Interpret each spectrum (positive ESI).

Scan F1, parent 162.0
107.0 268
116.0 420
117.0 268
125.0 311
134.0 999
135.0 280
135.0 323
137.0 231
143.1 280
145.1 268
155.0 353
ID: Likely inorganic or metal-containing ion. Confidence 0.65. Observed at 91 s.

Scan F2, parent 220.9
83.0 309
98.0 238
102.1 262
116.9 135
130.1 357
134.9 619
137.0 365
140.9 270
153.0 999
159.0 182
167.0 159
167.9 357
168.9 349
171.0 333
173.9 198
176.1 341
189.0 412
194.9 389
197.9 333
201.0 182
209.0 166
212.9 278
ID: Likely inorganic or metal-containing ion. Confidence 0.65. Observed at 126 s.

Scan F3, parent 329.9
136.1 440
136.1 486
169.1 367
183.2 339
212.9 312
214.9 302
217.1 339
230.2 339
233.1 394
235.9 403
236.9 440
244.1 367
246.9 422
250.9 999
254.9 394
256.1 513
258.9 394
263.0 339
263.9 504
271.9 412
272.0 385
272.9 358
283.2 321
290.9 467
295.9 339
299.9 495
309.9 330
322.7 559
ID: Likely inorganic or metal-containing ion. Confidence 0.65. Observed at 130 s.

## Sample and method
Species named by the depositors: Bryozoan and Tunicates
Instrument: maXis
Study design: Extracts of bryozoan and tunicate invertebrates from a reef were profiled by UPLC-MS/MS for molecular networking.
Preparation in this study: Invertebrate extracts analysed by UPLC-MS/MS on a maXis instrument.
Sample: material: invertebrate extract (bryozoan or tunicate); method: UPLC-MS/MS, maXis
Project: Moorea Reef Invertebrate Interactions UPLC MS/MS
